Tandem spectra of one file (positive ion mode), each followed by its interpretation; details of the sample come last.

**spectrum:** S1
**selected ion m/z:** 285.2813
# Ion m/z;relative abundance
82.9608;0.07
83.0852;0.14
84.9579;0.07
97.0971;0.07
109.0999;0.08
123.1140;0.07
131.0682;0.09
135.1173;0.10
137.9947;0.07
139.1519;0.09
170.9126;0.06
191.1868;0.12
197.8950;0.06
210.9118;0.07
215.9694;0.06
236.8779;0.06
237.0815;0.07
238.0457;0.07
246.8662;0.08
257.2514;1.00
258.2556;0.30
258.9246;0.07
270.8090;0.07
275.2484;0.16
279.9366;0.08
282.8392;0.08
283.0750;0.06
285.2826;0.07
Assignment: Mass differences fit C2H4 to 257.2514. Fragment formulas: 135.1173 C10H15+, 83.0852 C6H11+. Ion formula probably C18H37O2+. Some main peaks are unassigned, so the spectrum may be mixed. It comes off at 898 s.

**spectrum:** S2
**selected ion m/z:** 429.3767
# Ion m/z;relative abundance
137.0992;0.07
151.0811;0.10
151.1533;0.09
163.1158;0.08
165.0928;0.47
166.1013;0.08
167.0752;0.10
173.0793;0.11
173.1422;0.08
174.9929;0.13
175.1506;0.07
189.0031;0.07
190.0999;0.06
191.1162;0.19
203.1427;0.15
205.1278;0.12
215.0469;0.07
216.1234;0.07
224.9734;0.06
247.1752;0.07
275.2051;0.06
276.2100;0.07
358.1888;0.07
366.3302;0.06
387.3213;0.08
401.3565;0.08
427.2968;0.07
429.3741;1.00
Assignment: The ion is C29H49O2+. This scan alone may not settle the call. It comes off at 777 s.

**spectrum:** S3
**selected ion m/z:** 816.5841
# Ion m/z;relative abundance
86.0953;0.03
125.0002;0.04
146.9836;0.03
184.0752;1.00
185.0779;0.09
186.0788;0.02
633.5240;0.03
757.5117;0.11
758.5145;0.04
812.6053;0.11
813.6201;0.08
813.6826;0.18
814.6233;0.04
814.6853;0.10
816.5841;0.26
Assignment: Mass differences fit C3H9N to 757.5117. Ion formula probably C46H84NNaO7P+. Likely class: Glycerophospholipids. This scan alone may not settle the call. Confidence 0.70. It comes off at 726 s.

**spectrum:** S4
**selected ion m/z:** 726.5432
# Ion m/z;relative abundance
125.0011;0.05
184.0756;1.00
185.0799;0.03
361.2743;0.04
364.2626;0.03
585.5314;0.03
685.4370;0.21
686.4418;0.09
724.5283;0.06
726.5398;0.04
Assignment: Ion formula probably C39H78NNaO7P+. This ion alone may not settle the call. Confidence 0.81. It comes off at 707 s.

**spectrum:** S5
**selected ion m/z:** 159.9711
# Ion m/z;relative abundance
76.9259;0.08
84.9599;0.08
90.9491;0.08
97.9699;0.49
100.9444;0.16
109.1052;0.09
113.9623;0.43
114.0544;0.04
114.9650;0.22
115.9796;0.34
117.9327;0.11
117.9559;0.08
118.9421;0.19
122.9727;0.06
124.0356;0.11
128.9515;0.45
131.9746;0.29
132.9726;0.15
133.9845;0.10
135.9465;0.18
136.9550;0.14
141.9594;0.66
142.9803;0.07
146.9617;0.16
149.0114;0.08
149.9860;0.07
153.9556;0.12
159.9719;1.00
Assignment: Likely inorganic or metal-containing ion. Confidence 0.80. It comes off at 892 s.

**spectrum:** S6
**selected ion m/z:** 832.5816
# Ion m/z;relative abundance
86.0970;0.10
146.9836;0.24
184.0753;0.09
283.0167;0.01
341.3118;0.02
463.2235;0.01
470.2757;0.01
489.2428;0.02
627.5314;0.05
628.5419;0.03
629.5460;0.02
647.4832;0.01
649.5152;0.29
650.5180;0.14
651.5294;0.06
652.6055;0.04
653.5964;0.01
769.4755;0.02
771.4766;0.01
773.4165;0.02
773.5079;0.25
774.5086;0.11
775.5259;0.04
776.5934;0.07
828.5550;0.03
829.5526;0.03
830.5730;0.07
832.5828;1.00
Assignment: Mass differences fit C3H9N to 773.5079. Fragments: 775.5259 C43H77NaO8P+, 773.5079 C43H75NaO8P+, 86.0970 C5H12N+. Ion formula probably C46H84NNaO8P+. Likely class: Glycerophospholipids. Confidence 0.61. It comes off at 879 s.

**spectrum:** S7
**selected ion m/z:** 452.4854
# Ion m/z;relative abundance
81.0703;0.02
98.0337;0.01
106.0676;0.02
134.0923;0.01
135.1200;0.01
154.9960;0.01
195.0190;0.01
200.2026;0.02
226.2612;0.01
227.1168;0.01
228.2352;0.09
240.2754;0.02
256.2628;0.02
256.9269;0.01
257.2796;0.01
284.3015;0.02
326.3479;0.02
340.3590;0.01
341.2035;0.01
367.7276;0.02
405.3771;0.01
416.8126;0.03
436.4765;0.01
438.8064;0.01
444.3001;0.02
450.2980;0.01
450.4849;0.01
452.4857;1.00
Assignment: Ion formula probably C30H62NO+. This scan alone may not settle the call. It comes off at 738 s.

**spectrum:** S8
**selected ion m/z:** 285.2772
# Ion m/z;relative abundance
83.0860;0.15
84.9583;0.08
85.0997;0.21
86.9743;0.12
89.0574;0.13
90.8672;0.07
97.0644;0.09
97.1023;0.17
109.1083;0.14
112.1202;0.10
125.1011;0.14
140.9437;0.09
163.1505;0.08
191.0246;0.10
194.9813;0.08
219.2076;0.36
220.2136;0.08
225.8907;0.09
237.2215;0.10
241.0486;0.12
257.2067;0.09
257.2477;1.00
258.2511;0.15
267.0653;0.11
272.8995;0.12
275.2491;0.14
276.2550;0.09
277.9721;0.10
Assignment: Mass differences fit C2H4 to 257.2477. Peaks explained: 257.2477 C16H33O2+, 237.2215 C16H29O+, 97.1023 C7H13+, 97.0644 C6H9O+, 83.0860 C6H11+. Tentatively ethyl hexadecanoate, CCCCCCCCCCCCCCCC(=O)OCC or a related isomer (C18H36O2, [M+H]+). It comes off at 902 s.

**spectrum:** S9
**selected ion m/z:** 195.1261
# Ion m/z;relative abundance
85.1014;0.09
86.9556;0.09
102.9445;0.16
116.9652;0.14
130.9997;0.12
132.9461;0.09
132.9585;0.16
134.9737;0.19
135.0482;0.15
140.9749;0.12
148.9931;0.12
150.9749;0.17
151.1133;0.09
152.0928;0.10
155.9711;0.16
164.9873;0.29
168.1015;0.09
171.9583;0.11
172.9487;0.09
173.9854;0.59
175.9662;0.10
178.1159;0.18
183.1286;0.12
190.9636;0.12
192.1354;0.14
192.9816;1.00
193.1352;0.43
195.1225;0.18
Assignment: Fragments with one fitting formula: 151.1133 C10H15O+, 85.1014 C6H13+. It comes off at 899 s.

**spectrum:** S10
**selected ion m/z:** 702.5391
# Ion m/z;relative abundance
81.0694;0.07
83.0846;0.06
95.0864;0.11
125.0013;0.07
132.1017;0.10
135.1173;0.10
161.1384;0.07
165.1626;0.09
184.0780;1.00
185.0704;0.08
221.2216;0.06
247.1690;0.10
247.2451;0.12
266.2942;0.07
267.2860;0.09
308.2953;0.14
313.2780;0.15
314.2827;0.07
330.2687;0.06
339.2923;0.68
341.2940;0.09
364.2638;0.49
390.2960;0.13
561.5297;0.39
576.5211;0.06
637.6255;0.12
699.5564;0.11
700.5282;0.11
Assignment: The ion is C39H77NO7P+. Likely class: Glycerophospholipids. This scan alone may not settle the call. Confidence 0.95. It comes off at 793 s.

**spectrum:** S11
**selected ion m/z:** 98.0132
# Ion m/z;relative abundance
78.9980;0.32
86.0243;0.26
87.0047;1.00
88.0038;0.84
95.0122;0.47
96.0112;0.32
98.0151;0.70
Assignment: Ion formula probably C2H3F2O2+. The selected precursor is its M+1 isotope peak. It comes off at 884 s.

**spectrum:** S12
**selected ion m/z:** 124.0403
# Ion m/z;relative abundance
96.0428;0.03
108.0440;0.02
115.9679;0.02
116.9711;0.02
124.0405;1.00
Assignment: Ion formula probably C6H6NO2+. It comes off at 681 s.

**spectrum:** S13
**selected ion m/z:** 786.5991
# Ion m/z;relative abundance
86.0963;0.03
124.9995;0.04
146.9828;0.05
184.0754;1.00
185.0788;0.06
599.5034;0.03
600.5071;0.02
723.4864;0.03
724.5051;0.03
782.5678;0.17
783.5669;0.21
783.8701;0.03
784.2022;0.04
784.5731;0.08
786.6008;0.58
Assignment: Ion formula probably C44H85NO8P+. This scan alone may not settle the call. Confidence 0.56. It comes off at 811 s.

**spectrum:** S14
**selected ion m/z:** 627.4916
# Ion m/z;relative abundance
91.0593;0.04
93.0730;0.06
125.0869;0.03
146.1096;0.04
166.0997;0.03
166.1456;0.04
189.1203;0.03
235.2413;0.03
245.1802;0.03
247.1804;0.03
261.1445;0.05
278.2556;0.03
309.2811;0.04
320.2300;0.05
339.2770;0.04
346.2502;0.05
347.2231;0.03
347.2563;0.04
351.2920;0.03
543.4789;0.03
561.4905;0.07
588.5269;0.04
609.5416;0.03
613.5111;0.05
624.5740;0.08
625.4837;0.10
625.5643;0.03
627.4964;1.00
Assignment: Ion formula probably C38H68NaO5+. This scan alone may not settle the call. It comes off at 793 s.

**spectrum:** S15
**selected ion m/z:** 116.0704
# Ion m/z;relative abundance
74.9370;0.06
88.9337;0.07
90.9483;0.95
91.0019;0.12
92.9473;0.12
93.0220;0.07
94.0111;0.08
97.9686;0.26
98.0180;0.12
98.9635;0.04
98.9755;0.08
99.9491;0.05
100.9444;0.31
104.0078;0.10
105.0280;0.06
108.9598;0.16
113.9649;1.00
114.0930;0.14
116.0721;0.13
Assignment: Ion formula probably C5H10NO2+. Some main peaks are unassigned, so the spectrum may be mixed. It comes off at 900 s.

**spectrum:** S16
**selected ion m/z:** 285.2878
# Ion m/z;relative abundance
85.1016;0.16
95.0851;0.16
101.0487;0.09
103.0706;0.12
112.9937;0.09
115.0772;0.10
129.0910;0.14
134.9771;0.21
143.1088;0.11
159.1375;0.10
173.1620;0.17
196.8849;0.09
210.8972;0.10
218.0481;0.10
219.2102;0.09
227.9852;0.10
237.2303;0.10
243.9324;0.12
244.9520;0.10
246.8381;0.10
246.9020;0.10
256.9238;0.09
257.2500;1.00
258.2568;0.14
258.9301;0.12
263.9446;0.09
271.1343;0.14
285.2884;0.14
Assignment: Fragments with one fitting formula: 85.1016 C6H13+. It comes off at 901 s.

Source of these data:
Organism or sample type: Mus musculus
Mass spectrometer: maXis
Sample: genotype: Cd8a knockout; antibiotics: none; extract: ethanol-water (9:1); strain: C57Bl/6; material: feces; time: 11 months; health: NASH, HCC, CD8KO; treatment: high-fat diet; method: reverse phase C18, ESI positive, maXis Impact HD
Title: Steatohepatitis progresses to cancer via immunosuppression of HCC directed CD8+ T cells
